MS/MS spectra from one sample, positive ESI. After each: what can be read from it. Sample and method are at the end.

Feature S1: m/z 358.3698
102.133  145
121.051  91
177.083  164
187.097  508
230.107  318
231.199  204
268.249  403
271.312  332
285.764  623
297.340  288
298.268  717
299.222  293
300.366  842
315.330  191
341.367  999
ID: The ion is C22H48NO2+. Elutes at 31.1 min.

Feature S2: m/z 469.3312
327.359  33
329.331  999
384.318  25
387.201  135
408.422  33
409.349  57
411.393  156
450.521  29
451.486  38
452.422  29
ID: Ion formula probably C28H46NaO4+. A better scan would help confirm this. Some main peaks are unassigned, so the spectrum may be mixed. Elutes at 31.1 min.

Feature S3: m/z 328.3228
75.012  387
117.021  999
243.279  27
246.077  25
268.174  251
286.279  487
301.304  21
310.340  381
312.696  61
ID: The ion is C20H42NO2+. Some main peaks are unassigned, so the spectrum may be mixed. Elutes at 31.2 min.

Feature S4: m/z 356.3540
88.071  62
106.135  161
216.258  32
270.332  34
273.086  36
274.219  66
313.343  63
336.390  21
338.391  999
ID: The ion is C22H46NO2+. Some main peaks are unassigned, so the spectrum may be mixed. Elutes at 31.3 min.

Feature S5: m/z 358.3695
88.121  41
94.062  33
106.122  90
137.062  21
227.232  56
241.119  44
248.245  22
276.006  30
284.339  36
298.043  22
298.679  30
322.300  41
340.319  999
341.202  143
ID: Ion formula probably C22H48NO2+. Elutes at 31.3 min.

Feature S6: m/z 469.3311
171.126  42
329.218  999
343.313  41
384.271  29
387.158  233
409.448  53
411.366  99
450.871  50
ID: Ion formula probably C28H46NaO4+. A better scan would help confirm this. Some main peaks are unassigned, so the spectrum may be mixed. Elutes at 31.3 min.

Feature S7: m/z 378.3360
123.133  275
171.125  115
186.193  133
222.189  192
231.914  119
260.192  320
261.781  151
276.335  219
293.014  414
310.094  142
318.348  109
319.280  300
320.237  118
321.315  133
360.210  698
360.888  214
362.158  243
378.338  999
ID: Ion formula probably C22H45NNaO2+. This ion alone may not settle the call. Some main peaks are unassigned, so the spectrum may be mixed. Elutes at 31.3 min.

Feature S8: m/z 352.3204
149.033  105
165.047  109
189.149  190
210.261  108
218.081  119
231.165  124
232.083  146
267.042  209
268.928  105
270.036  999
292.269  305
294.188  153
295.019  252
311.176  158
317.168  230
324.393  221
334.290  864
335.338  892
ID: Ion formula probably C20H43NNaO2+. This ion alone may not settle the call. Some main peaks are unassigned, so the spectrum may be mixed. Elutes at 31.3 min.

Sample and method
Organism: Homo sapiens
Mass spectrometer: LTQ Orbitrap Velos
This injection: time: 48 h; material: cells; strain: HEK293T; treatment: viral protein NSP6 plasmid
Dataset: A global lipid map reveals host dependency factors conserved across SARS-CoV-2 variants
